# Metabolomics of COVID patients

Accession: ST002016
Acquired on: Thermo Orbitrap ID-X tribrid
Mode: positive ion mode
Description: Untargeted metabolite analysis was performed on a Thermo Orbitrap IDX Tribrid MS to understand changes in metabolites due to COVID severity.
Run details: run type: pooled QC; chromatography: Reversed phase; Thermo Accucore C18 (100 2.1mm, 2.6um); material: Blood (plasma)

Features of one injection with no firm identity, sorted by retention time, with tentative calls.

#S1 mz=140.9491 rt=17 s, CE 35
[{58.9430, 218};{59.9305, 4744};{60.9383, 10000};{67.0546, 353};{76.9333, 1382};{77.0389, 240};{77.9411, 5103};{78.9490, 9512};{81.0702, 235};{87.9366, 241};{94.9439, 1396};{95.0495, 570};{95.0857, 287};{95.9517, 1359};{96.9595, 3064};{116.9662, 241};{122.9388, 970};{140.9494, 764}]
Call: Likely inorganic or metal-containing ion. (p = 0.80) The spectrum may be mixed.

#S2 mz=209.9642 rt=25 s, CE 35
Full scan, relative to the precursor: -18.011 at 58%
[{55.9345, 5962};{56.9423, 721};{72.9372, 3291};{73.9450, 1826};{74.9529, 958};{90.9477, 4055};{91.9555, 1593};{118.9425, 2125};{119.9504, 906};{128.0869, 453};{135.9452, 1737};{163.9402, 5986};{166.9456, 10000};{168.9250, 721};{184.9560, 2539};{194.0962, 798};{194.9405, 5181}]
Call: Likely inorganic or metal-containing ion. (p = 0.80)

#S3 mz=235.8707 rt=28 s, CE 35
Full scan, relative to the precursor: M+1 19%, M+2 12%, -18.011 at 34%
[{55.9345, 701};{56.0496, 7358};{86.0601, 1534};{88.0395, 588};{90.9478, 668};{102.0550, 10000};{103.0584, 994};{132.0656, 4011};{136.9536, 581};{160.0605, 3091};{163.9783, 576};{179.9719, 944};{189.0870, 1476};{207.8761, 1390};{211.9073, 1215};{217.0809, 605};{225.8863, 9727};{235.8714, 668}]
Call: Mass differences fit CO to 207.8761.

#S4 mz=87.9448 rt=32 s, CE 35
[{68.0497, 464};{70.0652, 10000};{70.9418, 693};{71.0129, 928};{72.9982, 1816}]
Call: Unassigned. The spectrum may be mixed.

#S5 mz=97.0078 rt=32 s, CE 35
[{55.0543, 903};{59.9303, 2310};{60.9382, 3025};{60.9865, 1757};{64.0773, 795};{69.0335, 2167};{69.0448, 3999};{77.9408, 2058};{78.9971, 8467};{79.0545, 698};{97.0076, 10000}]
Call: Mass differences fit H2O to 78.9971. The spectrum may be mixed.

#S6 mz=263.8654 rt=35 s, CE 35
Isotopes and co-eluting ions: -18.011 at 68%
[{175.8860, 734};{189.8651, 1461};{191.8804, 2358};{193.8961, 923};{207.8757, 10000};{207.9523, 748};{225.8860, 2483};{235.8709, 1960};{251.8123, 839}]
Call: Likely inorganic or metal-containing ion. (p = 0.80)

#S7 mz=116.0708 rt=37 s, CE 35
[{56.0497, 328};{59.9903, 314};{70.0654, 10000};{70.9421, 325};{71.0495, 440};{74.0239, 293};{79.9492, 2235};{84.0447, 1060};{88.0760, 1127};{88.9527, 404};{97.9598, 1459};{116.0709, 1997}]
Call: Mass differences fit CH2O2 to 70.0654. Peaks explained: 88.0760 C4H10NO+, 84.0447 C4H6NO+, 71.0495 C4H7O+, 70.0654 C4H8N+. C5H10NO2+; most likely C5H9NO2 as [M+H]+. No structure assigned. (p = 0.90) The spectrum may be mixed.
Chance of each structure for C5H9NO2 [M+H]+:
- 10% Proline, O=C(O)C1CCCN1
- 90% none of these

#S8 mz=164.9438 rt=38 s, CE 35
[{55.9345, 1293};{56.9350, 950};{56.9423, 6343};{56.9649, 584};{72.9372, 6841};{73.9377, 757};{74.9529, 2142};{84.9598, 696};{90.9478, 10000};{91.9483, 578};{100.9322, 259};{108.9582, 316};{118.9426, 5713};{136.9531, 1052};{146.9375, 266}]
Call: Likely inorganic or metal-containing ion. (p = 0.80) The spectrum may be mixed.

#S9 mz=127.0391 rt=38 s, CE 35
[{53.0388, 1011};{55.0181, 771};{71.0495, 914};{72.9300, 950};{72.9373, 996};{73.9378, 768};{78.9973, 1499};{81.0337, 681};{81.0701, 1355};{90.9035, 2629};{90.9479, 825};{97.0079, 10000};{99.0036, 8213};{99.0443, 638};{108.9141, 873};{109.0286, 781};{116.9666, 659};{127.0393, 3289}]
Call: Peaks explained: 71.0495 C4H7O+, 53.0388 C4H5+. Ion formula probably C6H7O3+. Much of the strong signal is not assigned to this ion. The spectrum may be mixed.

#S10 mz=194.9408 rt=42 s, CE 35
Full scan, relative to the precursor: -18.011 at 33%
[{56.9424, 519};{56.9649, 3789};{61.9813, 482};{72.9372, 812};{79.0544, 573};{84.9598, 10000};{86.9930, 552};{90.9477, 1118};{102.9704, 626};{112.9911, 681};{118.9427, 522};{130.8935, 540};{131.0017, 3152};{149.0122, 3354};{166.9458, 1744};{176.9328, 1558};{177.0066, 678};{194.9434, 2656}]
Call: Likely inorganic or metal-containing ion. (p = 0.80)

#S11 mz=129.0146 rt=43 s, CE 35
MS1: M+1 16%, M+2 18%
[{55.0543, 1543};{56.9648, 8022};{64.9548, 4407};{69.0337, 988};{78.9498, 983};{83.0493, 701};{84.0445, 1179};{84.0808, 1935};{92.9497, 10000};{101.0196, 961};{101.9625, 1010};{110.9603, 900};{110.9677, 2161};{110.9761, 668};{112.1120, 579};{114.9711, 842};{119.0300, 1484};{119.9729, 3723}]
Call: Not annotated.

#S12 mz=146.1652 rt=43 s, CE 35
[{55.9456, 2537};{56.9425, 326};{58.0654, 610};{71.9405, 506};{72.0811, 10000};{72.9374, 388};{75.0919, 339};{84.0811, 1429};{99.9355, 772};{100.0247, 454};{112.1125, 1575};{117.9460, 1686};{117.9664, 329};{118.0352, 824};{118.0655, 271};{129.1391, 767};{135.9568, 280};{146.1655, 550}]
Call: Peaks explained: 129.1391 C7H17N2+, 72.0811 C4H10N+, 58.0654 C3H8N+. [M+H]+ of C7H19N3; best candidate, uncertain: spermidine, NCCCCNCCCN. (p = 0.61) The spectrum may be mixed.
Chance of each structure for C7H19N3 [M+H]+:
- 61% spermidine, NCCCCNCCCN
- 39% none of these

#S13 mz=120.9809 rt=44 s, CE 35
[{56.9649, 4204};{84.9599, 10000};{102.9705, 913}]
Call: Likely inorganic or metal-containing ion. (p = 0.80) The spectrum may be mixed.

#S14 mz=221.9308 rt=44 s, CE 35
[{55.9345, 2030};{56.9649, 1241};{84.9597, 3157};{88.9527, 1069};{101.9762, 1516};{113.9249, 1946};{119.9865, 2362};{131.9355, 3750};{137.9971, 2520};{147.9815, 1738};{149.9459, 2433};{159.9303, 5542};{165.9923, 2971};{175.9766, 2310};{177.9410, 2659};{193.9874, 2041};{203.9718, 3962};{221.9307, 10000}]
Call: Likely inorganic or metal-containing ion. (p = 0.65)

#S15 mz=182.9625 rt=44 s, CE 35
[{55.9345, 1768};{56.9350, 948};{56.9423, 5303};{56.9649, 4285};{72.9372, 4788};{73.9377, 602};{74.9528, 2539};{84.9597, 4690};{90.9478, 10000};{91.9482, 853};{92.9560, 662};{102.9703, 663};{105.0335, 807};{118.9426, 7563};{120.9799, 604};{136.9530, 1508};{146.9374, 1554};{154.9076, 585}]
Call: Likely inorganic or metal-containing ion. (p = 0.65)
